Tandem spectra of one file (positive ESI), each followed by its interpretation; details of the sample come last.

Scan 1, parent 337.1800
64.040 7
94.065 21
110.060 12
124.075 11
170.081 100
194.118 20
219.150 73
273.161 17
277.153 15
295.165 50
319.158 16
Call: Fragments with one fitting formula: 110.060 C6H8NO+, 94.065 C6H8N+. RT = 3.1 min

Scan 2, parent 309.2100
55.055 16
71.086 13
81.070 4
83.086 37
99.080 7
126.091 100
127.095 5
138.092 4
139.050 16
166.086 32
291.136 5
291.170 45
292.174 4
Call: Fragments with one fitting formula: 99.080 C6H11O+, 83.086 C6H11+, 71.086 C5H11+, 55.055 C4H7+. RT = 3.1 min

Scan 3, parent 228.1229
69.070 6 C5H9+
70.066 29 C4H8N+
86.060 4 C4H8NO+
86.097 63 C5H12N+
93.070 6 C7H9+
97.029 19 C5H5O2+
97.065 5 C6H9O+
139.039 29 C7H7O3+ (C4H11NO lost)
139.075 5 C8H11O2+ (C3H7NO2 lost)
145.102 5
154.087 56 C8H12NO2+ (C3H6O2 lost)
155.070 8 C8H11O3+ (C3H7NO lost)
157.087 17 C8H13O3+ (C3H5NO lost)
157.100 4
168.102 82 C9H14NO2+ (C2H4O2 lost)
169.103 4
171.117 5
196.097 21 C10H14NO3+ (CH4O lost)
209.117 100
210.122 31
Call: Ion formula C11H18NO4+; adduct and structure open. (p = 1.00). RT = 3.1 min

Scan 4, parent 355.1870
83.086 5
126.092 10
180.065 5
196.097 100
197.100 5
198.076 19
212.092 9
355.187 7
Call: Fragments with one fitting formula: 126.092 C7H12NO+. Candidate ion formulas, none certain: C17H27N2O6+ (91% of fragment height). RT = 3.1 min

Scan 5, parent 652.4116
87.044 17 C4H7O2+
89.060 100 C4H9O2+ from *CCOCCO
133.086 52 C6H13O3+ from *CCOCCOCCO
137.851 4
177.112 13 C8H17O4+ from *CCOCCOCCOCCO
334.717 5
Call: [M+NH4]+ of C28H58O15, probably HO-PEG14-OH, OCCOCCOCCOCCOCCOCCOCCOCCOCCOCCOCCOCCOCCOCCO. Class: Organooxygen compounds. (p = 0.86). RT = 3.1 min.
Structure candidates for C28H58O15 [M+NH4]+, most likely first: HO-PEG14-OH, OCCOCCOCCOCCOCCOCCOCCOCCOCCOCCOCCOCCOCCOCCO 0.86 | other 0.14

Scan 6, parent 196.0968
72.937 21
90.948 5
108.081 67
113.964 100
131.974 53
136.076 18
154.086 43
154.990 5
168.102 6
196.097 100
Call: Tentative composition C10H14NO3+. RT = 3.1 min

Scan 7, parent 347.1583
81.070 2 C6H9+
93.070 2 C7H9+
95.085 7 C7H11+
107.086 3 C8H11+
119.086 2 C9H11+
121.065 3 C8H9O+
133.101 2 C10H13+
147.117 3 C11H15+
148.073 7 C7H11NNaO+
157.101 2 C12H13+
161.096 2 C11H13O+
171.117 2 C13H15+
175.112 5 C12H15O+
183.117 2 C14H15+
204.063 41 C9H11NNaO3+
293.190 2
311.166 2
311.200 6
317.211 2
329.210 2
347.158 100 C16H24N2NaO5+ precursor
Call: Tentative composition C16H24N2NaO5+. This scan alone may not settle the call. (p = 0.72). RT = 3.1 min

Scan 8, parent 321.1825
55.055 8 C4H7+
83.086 19 C6H11+
108.081 18 C7H10N+
126.022 10
126.091 22 C7H12NO+
136.076 10 C8H10NO+
168.102 7 C9H14NO2+
178.087 15 C10H12NO2+
196.097 100 C10H14NO3+
261.160 12 C15H21N2O2+ (C2H4O2 lost)
303.170 14 C17H23N2O3+ (H2O lost)
321.181 39 C17H25N2O4+ precursor
Call: Tentative composition C17H25N2O4+. (p = 0.81). RT = 3.1 min

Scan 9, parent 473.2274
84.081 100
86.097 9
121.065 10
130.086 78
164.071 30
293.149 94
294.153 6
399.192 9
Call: Candidate ion formulas, none certain: C25H33N2O7+ (87% of fragment height). If C25H33N2O7+: main product ions: 399.192 C22H27N2O5+, 293.149 C15H21N2O4+, 164.071 C9H10NO2+, 130.086 C6H12NO2+, 121.065 C8H9O+, 86.097 C5H12N+, 84.081 C5H10N+. RT = 3.1 min

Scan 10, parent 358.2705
86.097 100 C5H12N+
126.092 9 C7H12NO+
199.181 40 C11H23N2O+
227.176 10 C12H23N2O2+
245.187 4 C12H25N2O3+
Call: Ion C18H36N3O4+, likely [M+H]+ of C18H35N3O4; structure open. (p = 0.98). RT = 3.1 min.
Structure candidates for C18H35N3O4 [M+H]+, most likely first: Leu-leu-leu, CC(C)CC(N)C(=O)NC(CC(C)C)C(=O)NC(CC(C)C)C(=O)O 0.15 | Ile-Ile-Ile, CCC(C)C(N)C(=O)NC(C(=O)NC(C(=O)O)C(C)CC)C(C)CC 0.04 | other 0.81

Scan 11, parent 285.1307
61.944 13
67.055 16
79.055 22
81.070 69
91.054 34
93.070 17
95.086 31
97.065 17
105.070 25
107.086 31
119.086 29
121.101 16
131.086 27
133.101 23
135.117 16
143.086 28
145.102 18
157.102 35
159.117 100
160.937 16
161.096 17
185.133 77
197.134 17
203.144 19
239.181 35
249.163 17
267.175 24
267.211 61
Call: Fragments with one fitting formula: 159.117 C12H15+, 157.102 C12H13+, 145.102 C11H13+, 143.086 C11H11+, 135.117 C10H15+, 133.101 C10H13+, 131.086 C10H11+, 121.101 C9H13+, 119.086 C9H11+, 107.086 C8H11+, 105.070 C8H9+, 97.065 C6H9O+, 95.086 C7H11+, 93.070 C7H9+, 91.054 C7H7+, 81.070 C6H9+, 79.055 C6H7+, 67.055 C5H7+. Candidate ion formulas, none certain: C18H21OS+ (80% of fragment height). RT = 3.1 min

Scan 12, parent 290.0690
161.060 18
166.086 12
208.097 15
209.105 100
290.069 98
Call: Candidate ion formulas, none certain: C11H16NO6S+ (81% of fragment height). Top candidate: [M+H]+ of C11H15NO6S. If C11H16NO6S+: peaks explained: 208.097 C11H14NO3+, 166.086 C9H12NO2+, 161.060 C10H9O2+. RT = 3.2 min

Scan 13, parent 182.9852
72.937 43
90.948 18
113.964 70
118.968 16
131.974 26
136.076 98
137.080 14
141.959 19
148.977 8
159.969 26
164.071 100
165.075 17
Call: Reads as iron adduct ion (FeC5H7N2O2+). This scan alone may not settle the call. (p = 0.92). RT = 3.2 min

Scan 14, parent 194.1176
55.055 3 C4H7+
58.066 17 C3H8N+
71.952 8
93.070 3 C7H9+
97.101 4 C7H13+ (C4H3NO2 lost)
98.060 3 C5H8NO+ (C6H8O lost)
107.049 3 C7H7O+ (C4H9NO lost)
111.969 8
112.979 3
124.112 3 C8H14N+ (C3H2O2 lost)
129.979 3
130.989 4
133.101 5 C10H13+ (CH3NO2 lost)
135.044 57 C8H7O2+ (C3H9N lost)
135.081 7 C9H11O+ (C2H5NO lost)
135.117 3 C10H15+ (CHNO2 lost)
138.128 7 C9H16N+ (C2O2 lost)
166.123 8 C10H16NO+ (CO lost)
194.118 100 C11H16NO2+ precursor
Call: Ion C11H16NO2+, likely [M]+ of C11H16NO2; structure open. This scan alone may not settle the call. (p = 0.70). RT = 3.2 min.
Structure candidates for C11H16NO2 [M]+, most likely first: (4-carboxyphenyl)methyl-trimethylazanium, C[N+](C)(C)Cc1ccc(C(=O)O)cc1 0.41 | other 0.59

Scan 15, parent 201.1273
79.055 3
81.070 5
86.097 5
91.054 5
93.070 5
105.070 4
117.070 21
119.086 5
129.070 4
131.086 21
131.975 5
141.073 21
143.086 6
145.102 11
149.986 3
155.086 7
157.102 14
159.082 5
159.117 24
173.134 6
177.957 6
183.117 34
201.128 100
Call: Precursor loses H2O to 183.117, CO to 173.134, C2H2O to 159.117, C2H6O to 155.086. Fragments with one fitting formula: 159.117 C12H15+, 155.086 C12H11+, 145.102 C11H13+, 143.086 C11H11+, 131.086 C10H11+, 129.070 C10H9+, 119.086 C9H11+, 117.070 C9H9+, 105.070 C8H9+, 93.070 C7H9+, 91.054 C7H7+, 81.070 C6H9+, 79.055 C6H7+. RT = 3.2 min

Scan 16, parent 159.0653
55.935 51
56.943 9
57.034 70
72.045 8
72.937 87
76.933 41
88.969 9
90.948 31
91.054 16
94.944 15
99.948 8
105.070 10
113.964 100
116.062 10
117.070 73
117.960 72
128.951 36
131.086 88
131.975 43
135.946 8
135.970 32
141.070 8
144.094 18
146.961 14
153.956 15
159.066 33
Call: Tentative composition C7H11O4+. This scan alone may not settle the call. Some main peaks are unassigned, so the spectrum may be mixed. RT = 3.2 min

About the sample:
Species: Rattus norvegicus
Mass spectrometer: Q Exactive
Study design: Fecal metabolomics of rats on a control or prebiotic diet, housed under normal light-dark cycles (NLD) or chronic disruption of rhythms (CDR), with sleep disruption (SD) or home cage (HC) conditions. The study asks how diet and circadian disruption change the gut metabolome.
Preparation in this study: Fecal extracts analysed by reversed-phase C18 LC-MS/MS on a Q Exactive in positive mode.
Material: feces
Setting: chronic disruption of rhythms
Treatment: prebiotic diet
Title: ONR Primary - Rat - fecal
Accession: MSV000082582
